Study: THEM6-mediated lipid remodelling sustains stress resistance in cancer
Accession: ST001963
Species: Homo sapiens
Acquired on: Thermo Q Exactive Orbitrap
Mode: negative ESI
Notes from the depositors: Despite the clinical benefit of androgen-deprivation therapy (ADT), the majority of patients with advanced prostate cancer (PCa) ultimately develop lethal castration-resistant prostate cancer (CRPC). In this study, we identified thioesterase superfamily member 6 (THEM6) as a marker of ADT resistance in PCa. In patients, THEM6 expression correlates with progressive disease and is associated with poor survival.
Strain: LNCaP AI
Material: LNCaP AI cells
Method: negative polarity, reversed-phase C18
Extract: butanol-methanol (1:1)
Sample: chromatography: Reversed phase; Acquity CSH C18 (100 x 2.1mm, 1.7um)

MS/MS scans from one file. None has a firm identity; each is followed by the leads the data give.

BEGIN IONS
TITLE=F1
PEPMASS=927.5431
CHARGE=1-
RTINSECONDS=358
927.5444 19 C45H85O15P2- (precursor)
652.8389 4
616.4550 6
519.5744 6
435.2510 40 C21H40O7P-
403.7932 6
298.8544 5
281.2493 8 C18H33O2-
235.2116 5
194.9466 5
152.9960 100 C3H6O5P-
96.9693 8 H2O4P-
87.1065 4
78.9586 11 O3P-
END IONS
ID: [M-H]- of C45H86O15P2; a weak lead is CCCCCCCCC=CCCCCCCCC(=O)OCC(O)COP(=O)(O)OCC(O)COP(=O)(O)OCC(O)COC(=O)CCCCCCCC=CCCCCCCCC or something close to it. Confidence 0.53.
Candidates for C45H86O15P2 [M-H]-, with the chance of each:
CCCCCCCCC=CCCCCCCCC(=O)OCC(O)COP(=O)(O)OCC(O)COP(=O)(O)OCC(O)COC(=O)CCCCCCCC=CCCCCCCCC, p=53%
not listed, p=47%

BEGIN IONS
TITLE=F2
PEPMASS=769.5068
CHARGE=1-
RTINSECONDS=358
769.5072 4 C42H74O10P- (precursor)
521.0803 3
520.9996 3
305.2478 5 C20H33O2-
280.2370 5
279.2332 100 C18H31O2-
215.0649 3
194.9462 3
96.9694 6 H2O4P-
END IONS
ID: Ion C42H74O10P-, likely [M-H]- of C42H75O10P; structure open. Class: Glycerophospholipids. Confidence 0.85.

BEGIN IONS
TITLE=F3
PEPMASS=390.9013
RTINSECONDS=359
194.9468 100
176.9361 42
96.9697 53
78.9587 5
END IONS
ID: Reads as inorganic or metal-containing ion. Confidence 0.80.

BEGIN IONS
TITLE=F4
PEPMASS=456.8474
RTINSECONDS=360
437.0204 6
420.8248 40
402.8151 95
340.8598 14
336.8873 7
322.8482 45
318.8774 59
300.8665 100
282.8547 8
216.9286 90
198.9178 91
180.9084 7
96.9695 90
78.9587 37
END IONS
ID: Reads as inorganic or metal-containing ion. Confidence 0.80.

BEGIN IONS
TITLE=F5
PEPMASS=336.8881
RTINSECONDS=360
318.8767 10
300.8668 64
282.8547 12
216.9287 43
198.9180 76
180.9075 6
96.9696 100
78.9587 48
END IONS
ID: Reads as inorganic or metal-containing ion. Confidence 0.80.

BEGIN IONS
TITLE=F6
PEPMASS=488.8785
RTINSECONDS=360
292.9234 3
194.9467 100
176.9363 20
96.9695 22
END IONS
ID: Reads as inorganic or metal-containing ion. Confidence 0.80.

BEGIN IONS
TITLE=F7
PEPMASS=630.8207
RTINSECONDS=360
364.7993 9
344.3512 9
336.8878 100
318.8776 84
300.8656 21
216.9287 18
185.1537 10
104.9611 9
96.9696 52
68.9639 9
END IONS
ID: Reads as inorganic or metal-containing ion. Confidence 0.80.

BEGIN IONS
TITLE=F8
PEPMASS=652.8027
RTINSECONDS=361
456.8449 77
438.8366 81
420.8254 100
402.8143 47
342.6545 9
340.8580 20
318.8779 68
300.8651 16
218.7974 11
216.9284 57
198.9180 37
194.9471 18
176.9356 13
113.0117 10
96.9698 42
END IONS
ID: Reads as inorganic or metal-containing ion. Confidence 0.80.
